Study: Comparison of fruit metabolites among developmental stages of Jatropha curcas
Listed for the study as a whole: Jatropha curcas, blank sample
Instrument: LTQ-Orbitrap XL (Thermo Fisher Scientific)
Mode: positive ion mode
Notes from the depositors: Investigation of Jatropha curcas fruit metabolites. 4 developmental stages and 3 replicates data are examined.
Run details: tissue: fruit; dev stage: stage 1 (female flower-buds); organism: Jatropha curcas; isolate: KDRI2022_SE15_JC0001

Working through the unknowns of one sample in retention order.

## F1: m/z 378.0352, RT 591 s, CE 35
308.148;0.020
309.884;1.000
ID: Likely inorganic or metal-containing ion. A better scan would help confirm this.

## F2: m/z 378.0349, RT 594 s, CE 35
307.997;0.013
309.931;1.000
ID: Likely inorganic or metal-containing ion. A better scan would help confirm this.

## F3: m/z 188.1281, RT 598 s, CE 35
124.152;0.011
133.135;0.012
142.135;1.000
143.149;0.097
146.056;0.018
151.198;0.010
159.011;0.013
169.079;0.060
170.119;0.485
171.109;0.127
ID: Best ion formula, uncertain: C9H18NO3+. A better scan would help confirm this.

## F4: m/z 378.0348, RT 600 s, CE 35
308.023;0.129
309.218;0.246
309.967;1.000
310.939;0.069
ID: Likely inorganic or metal-containing ion. A better scan would help confirm this.

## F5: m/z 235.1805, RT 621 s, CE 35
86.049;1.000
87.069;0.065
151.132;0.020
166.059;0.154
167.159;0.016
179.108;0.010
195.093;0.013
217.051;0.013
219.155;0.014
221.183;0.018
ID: Best ion formula, uncertain: C14H23N2O+.

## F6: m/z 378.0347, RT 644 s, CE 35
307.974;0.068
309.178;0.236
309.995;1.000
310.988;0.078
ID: Likely inorganic or metal-containing ion. A better scan would help confirm this.

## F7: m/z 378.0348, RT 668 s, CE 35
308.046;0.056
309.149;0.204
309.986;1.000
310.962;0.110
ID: Likely inorganic or metal-containing ion.

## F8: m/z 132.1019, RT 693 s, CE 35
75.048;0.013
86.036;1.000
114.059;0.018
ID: Best ion formula, uncertain: C6H14NO2+.

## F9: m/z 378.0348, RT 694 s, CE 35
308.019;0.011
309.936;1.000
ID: Likely inorganic or metal-containing ion. A better scan would help confirm this.

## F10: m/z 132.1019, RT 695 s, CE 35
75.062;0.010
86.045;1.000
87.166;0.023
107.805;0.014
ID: Best ion formula, uncertain: C6H14NO2+. Much of the strong signal is not assigned to this ion.

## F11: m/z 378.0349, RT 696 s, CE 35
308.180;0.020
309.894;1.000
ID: Likely inorganic or metal-containing ion. A better scan would help confirm this.

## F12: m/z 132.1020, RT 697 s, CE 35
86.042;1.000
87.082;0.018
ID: The ion is C6H14NO2+. Much of the strong signal is not assigned to this ion.

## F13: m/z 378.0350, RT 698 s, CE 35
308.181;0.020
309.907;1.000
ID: Likely inorganic or metal-containing ion. A better scan would help confirm this.

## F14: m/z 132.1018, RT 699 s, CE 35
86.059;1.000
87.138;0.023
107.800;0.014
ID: The ion is C6H14NO2+. A better scan would help confirm this.
Peak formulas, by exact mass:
86.059 C4H8NO+ (loss of C2H6O)

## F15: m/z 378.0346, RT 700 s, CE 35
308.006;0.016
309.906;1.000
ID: Likely inorganic or metal-containing ion. A better scan would help confirm this.
